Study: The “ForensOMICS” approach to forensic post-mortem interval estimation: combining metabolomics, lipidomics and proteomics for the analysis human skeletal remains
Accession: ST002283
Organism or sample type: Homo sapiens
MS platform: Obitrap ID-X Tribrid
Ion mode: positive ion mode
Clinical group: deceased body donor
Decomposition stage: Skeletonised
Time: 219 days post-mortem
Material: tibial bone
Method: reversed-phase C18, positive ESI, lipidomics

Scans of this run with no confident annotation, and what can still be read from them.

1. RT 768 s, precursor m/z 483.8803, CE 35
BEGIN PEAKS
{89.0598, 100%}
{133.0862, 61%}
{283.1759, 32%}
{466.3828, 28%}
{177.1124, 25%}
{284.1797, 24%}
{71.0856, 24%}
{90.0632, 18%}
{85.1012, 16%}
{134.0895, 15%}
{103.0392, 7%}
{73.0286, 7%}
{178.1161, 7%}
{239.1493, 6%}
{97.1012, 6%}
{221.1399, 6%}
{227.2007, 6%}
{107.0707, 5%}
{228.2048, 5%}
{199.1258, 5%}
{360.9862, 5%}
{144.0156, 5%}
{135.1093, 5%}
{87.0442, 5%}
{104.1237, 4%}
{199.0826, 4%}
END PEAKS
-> By mass alone: 107.0707 C4H11O3+, 103.0392 C4H7O3+, 97.1012 C7H13+, 89.0598 C4H9O2+, 85.1012 C6H13+, 73.0286 C3H5O2+, 71.0856 C5H11+. Often a marker: 89.0598 (polyethylene glycol unit); isomers are possible. The spectrum may be mixed.

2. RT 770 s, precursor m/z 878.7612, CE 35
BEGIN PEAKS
{165.0913, 100%} (C10H13O2+)
{579.5262, 90%}
{578.5232, 78%}
{166.0947, 61%}
{605.5421, 54%}
{604.5388, 38%}
{430.3773, 37%}
{431.3806, 31%}
{577.5190, 21%}
{167.0973, 13%}
{95.0856, 11%} (C7H11+)
{432.3846, 10%}
{429.3732, 9%} (C29H49O2+)
{603.5361, 8%} (C39H71O4+)
{133.0859, 6%}
{97.1014, 6%} (C7H13+)
{109.1012, 6%} (C8H13+)
{205.1226, 6%} (C13H17O2+)
{177.1125, 5%}
{137.0962, 5%} (C9H13O+)
{606.5537, 5%}
{861.6196, 4%}
{121.1013, 4%}
{449.3943, 4%}
{135.1172, 4%}
{523.5232, 3%}
{96.0890, 3%}
{591.5286, 3%}
END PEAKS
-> Ion formula probably C55H101NNaO5+. This ion alone may not settle the call. Confidence 0.62. The spectrum may be mixed.

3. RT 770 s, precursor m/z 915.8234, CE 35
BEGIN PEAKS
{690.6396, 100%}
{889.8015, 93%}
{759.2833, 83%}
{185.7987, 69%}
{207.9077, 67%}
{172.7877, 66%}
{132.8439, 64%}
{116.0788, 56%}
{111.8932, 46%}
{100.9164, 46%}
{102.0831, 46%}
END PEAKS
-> Ion formula probably C58H108NO6+. The selected precursor is its M+1 isotope peak.

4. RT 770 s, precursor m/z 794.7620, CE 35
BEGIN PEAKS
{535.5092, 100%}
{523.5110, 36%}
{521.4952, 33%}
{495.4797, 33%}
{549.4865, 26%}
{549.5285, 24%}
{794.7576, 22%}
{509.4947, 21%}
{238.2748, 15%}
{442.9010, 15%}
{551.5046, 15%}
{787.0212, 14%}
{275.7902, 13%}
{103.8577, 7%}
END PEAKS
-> Ion C50H100NO5+, likely [M+NH4]+ of C50H96O5; structure open.

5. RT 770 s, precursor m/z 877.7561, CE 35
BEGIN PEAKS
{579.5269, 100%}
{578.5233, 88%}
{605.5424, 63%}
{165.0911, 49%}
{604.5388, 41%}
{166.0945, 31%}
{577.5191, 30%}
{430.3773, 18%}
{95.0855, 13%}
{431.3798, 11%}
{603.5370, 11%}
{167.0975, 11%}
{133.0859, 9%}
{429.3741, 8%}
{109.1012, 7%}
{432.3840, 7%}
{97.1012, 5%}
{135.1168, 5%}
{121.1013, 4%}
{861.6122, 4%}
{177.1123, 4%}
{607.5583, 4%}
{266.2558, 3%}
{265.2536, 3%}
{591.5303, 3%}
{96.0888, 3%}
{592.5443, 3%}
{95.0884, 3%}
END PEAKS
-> By mass alone: 109.1012 C8H13+, 97.1012 C7H13+, 95.0855 C7H11+. The spectrum may be mixed.

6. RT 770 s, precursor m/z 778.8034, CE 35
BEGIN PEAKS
{760.7924, 100%} (C51H102NO2+ (H2O lost))
{778.8002, 27%} (C51H104NO3+ (precursor))
{89.0597, 23%}
{382.4060, 15%} (C25H52NO+)
{396.4213, 14%} (C26H54NO+)
{133.0860, 13%}
{410.4363, 7%} (C27H56NO+)
{177.1124, 7%}
{461.4711, 6%}
{364.3958, 6%}
{457.4414, 6%}
{487.4909, 5%}
{373.3846, 5%}
{109.1010, 5%} (C8H13+)
{117.0910, 4%} (C6H13O2+)
{168.1065, 4%}
{97.1012, 4%}
{95.0856, 3%}
{85.1011, 3%}
{119.9563, 3%}
{89.0623, 3%}
{120.9227, 3%}
{90.0633, 3%}
END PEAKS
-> A weak lead: Cer 51:0;O2, C51H103NO3, [M+H]+. Confidence 0.54. The spectrum may be mixed.

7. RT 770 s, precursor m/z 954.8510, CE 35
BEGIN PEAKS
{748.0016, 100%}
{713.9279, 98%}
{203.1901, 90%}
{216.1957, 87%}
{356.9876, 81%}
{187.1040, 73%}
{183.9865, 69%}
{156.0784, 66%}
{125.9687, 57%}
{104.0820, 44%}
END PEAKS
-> Ion formula probably C61H112NO6+.

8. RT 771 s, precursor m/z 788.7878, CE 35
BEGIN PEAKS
{753.7504, 100%} (C52H97O2+ (H2O + NH3 lost))
{95.0856, 77%} (C7H11+)
{707.7464, 71%}
{133.0862, 68%}
{109.1012, 64%} (C8H13+)
{735.7394, 62%} (C52H95O+ (2 H2O + NH3 lost))
{97.1013, 51%} (C7H13+)
{89.0598, 48%}
{123.1171, 42%} (C9H15+)
{121.1013, 40%} (C9H13+)
{771.5844, 37%}
{177.1123, 35%}
{717.7283, 29%} (C52H93+ (H9NO3 lost))
{450.1492, 27%}
{217.1094, 27%}
{111.1172, 25%} (C8H15+)
{414.8037, 25%}
{137.1326, 25%} (C10H17+)
{368.1939, 25%}
{438.0586, 24%}
{323.1736, 23%}
{245.2791, 22%}
{153.1085, 20%}
{162.1324, 20%}
{119.0611, 20%}
{143.1462, 19%}
{119.0562, 18%}
{125.1328, 17%} (C9H17+)
END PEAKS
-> Ion formula probably C52H102NO3+. This scan alone may not settle the call. Confidence 0.77.
